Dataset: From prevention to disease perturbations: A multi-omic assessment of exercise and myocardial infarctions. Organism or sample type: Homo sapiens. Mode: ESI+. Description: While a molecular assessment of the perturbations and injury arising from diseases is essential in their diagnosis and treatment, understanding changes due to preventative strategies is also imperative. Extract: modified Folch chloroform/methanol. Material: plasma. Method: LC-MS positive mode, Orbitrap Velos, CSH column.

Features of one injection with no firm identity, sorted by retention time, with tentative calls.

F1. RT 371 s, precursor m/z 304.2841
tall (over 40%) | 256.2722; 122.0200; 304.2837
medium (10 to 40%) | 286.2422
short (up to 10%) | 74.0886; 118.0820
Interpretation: Tentative composition C17H38NO3+. A better scan would help confirm this. Much of the strong signal is not assigned to this ion.

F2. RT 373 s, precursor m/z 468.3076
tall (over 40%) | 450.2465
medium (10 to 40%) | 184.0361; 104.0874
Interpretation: Tentative composition C22H47NO7P+. Much of the strong signal is not assigned to this ion.

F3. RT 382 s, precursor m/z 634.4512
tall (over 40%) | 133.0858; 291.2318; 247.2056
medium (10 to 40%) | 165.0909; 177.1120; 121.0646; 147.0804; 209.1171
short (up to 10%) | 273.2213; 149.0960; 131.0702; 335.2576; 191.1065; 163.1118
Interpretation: [M+NH4]+ of C33H60O10; best candidate, uncertain: Nonoxynol-9, CCCCCCCCCc1ccc(OCCOCCOCCOCCOCCOCCOCCOCCOCCO)cc1.
Peak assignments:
- m/z 335.2576 C21H35O3+
- m/z 291.2318 C19H31O2+
- m/z 273.2213 C19H29O+
- m/z 247.2056 C17H27O+
- m/z 209.1171 C12H17O3+
- m/z 191.1065 C12H15O2+
- m/z 177.1120 C8H17O4+
- m/z 165.0909 C10H13O2+
- m/z 163.1118 C11H15O+
- m/z 149.0960 C10H13O+
- m/z 147.0804 C10H11O+
- m/z 133.0858 C6H13O3+
- m/z 131.0702 C6H11O3+
- m/z 121.0646 C8H9O+
Chance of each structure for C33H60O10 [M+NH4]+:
- Nonoxynol-9, CCCCCCCCCc1ccc(OCCOCCOCCOCCOCCOCCOCCOCCOCCO)cc1, p=0.53
- CCC(C)CCC(CC)c1ccc(OCCOCCOCCOCCOCCOCCOCCOCCOCCO)cc1, p=0.07
- CCC(C)CC(C)(CC)c1ccc(OCCOCCOCCOCCOCCOCCOCCOCCOCCO)cc1, p=0.06
- CCCCCCC(C)(C)c1ccc(OCCOCCOCCOCCOCCOCCOCCOCCOCCO)cc1, p=0.05
- other, p=0.29

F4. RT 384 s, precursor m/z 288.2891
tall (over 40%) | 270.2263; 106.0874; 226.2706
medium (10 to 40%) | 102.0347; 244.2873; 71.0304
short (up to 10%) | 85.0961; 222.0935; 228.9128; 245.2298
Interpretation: Tentative composition C17H38NO2+.

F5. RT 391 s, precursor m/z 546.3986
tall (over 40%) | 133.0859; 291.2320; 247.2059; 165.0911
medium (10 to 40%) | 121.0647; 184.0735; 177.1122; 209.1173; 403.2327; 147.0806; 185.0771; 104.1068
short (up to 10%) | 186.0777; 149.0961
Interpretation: [M+NH4]+ of C29H52O8; a weak lead is CCCCCCCCCc1ccc(OCCOCCOCCOCCOCCOCCOCCO)cc1 or something close to it.
Peak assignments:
- m/z 403.2327 C20H35O8+
- m/z 291.2320 C19H31O2+
- m/z 247.2059 C17H27O+
- m/z 209.1173 C12H17O3+
- m/z 184.0735 C9H12O4+•
- m/z 165.0911 C10H13O2+
- m/z 149.0961 C10H13O+
- m/z 147.0806 C10H11O+
- m/z 121.0647 C8H9O+
Chance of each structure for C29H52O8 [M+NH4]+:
- CCCCCCCCCc1ccc(OCCOCCOCCOCCOCCOCCOCCO)cc1, p=0.21
- CCCCCCC(C)(C)c1ccc(OCCOCCOCCOCCOCCOCCOCCO)cc1, p=0.17
- other, p=0.62

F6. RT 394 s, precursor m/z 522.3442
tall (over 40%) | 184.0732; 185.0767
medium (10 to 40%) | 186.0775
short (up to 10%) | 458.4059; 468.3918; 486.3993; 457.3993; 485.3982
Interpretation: Tentatively the lipid LPC 18:2 (C26H50NO7P, [M+H]+). What was isolated is the M+2 isotope of that ion.

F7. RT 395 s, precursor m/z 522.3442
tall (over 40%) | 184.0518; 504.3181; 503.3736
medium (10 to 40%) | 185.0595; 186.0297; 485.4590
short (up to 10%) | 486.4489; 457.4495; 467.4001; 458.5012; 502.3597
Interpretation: Tentatively the lipid LPC 18:2 (C26H50NO7P, [M+H]+). What was isolated is the M+2 isotope of that ion.

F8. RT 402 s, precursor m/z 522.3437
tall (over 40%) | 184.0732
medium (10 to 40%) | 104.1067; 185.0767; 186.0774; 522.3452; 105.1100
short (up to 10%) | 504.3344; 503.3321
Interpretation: Tentative composition C26H51NO7P+. What was isolated is the M+2 isotope of that ion.

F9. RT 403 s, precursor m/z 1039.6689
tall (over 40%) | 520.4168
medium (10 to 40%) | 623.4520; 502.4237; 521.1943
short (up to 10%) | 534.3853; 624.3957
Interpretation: Tentative composition C52H101N2O14P2+. A better scan would help confirm this. Much of the strong signal is not assigned to this ion.

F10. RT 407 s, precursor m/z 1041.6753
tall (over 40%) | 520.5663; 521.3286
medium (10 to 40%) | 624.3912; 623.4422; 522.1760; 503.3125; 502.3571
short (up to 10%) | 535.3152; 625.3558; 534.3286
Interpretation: Tentative composition C52H101N2O14P2+. What was isolated is the M+2 isotope of that ion.

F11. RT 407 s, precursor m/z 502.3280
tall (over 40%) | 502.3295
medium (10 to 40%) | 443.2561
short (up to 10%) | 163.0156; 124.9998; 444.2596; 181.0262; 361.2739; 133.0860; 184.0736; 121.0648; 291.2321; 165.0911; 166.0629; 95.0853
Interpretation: Tentative composition C26H49NO6P+.
Peak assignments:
- m/z 502.3295 C26H49NO6P+ (precursor)
- m/z 443.2561 C23H40O6P+
- m/z 361.2739 C23H37O3+
- m/z 291.2321 C19H31O2+
- m/z 184.0736 C5H15NO4P+
- m/z 181.0262 C5H10O5P+
- m/z 166.0629 C5H13NO3P+
- m/z 165.0911 C10H13O2+
- m/z 163.0156 C5H8O4P+
- m/z 124.9998 C2H6O4P+
- m/z 121.0648 C8H9O+
- m/z 95.0853 C7H11+

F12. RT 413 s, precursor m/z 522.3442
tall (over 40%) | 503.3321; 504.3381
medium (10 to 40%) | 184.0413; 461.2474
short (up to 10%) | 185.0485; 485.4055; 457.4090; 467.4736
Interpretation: Tentative composition C26H51NO7P+. What was isolated is the M+2 isotope of that ion.

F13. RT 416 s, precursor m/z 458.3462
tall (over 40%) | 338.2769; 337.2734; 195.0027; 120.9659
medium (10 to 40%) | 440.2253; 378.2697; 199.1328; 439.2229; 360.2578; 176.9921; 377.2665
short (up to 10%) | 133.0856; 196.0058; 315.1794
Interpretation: Composition C25H48NO6+; not identified further. A better scan would help confirm this.

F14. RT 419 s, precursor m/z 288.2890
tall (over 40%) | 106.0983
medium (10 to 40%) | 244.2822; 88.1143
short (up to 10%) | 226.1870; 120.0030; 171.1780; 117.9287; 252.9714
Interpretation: Tentative composition C17H38NO2+.

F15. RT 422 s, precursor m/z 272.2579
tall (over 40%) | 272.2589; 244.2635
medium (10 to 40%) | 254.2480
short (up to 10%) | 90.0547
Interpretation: Ion C16H34NO2+, likely [M+H]+ of C16H33NO2; structure open.
Peak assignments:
- m/z 272.2589 C16H34NO2+ (precursor)
- m/z 254.2480 C16H32NO+
- m/z 244.2635 C15H34NO+
- m/z 90.0547 C3H8NO2+

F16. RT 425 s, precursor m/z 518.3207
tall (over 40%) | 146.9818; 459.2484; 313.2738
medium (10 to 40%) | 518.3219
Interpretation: Tentatively the lipid LPC 16:0 (C24H50NO7P, [M+Na]+).
Peak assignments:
- m/z 518.3219 C24H50NNaO7P+ (precursor)
- m/z 459.2484 C21H41NaO7P+
- m/z 313.2738 C19H37O3+
- m/z 146.9818 C2H5NaO4P+

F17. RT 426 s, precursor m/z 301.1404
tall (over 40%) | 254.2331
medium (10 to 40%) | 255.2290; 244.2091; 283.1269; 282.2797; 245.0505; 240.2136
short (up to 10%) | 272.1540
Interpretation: Tentative composition C16H22NaO4+. A better scan would help confirm this. Much of the strong signal is not assigned to this ion.

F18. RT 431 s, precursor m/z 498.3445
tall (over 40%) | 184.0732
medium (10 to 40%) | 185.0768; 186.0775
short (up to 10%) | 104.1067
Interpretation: Tentative composition C24H51NO7P+. What was isolated is the M+2 isotope of that ion.

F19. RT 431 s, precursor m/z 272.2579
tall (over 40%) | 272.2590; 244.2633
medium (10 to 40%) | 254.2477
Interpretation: Ion C16H34NO2+, likely [M+H]+ of C16H33NO2; structure open.
Peak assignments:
- m/z 272.2590 C16H34NO2+ (precursor)
- m/z 254.2477 C16H32NO+
- m/z 244.2633 C15H34NO+

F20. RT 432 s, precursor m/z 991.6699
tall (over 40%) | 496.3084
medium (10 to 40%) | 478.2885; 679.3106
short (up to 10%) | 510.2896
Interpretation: Tentative composition C48H101N2O14P2+. A better scan would help confirm this.
Peak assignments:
- m/z 496.3084 C27H48NO3P2+

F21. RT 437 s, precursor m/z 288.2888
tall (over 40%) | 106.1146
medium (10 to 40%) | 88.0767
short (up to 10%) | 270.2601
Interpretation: Composition C17H38NO2+; not identified further.

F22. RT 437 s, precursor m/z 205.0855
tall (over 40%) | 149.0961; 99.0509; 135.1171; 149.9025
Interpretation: Tentative composition C12H13O3+.

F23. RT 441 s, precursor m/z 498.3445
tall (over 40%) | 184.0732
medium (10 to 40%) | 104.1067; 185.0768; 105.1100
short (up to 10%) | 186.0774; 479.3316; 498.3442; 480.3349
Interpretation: Composition C24H51NO7P+; not identified further. What was isolated is the M+2 isotope of that ion.

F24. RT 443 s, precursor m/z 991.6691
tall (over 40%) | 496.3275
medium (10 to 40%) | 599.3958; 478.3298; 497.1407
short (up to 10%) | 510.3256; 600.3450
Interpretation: Composition C48H101N2O14P2+; not identified further. A better scan would help confirm this.
Peak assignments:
- m/z 599.3958 C28H61N2O7P2+
- m/z 496.3275 C27H46NO7+

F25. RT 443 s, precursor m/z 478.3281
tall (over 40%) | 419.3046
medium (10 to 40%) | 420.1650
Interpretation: Composition C24H49NO6P+; not identified further. A better scan would help confirm this.

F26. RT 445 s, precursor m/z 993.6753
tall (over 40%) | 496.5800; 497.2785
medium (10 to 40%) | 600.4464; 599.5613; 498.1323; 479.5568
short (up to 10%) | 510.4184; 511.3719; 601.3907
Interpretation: Composition C48H101N2O14P2+; not identified further. What was isolated is the M+2 isotope of that ion.

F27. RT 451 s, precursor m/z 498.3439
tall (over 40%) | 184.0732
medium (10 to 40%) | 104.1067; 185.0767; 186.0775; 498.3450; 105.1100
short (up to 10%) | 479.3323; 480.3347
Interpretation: Tentative composition C24H51NO7P+. What was isolated is the M+2 isotope of that ion.

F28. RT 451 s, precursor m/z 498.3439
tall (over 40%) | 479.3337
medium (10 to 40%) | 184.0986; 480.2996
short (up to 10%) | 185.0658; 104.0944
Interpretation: Tentative composition C24H51NO7P+. What was isolated is the M+2 isotope of that ion.

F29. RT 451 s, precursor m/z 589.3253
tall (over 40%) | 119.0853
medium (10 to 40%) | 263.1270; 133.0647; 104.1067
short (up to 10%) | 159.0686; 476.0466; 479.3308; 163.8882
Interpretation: By mass alone: 119.0853 C9H11+, 104.1067 C5H14NO+. Formula: undetermined. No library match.
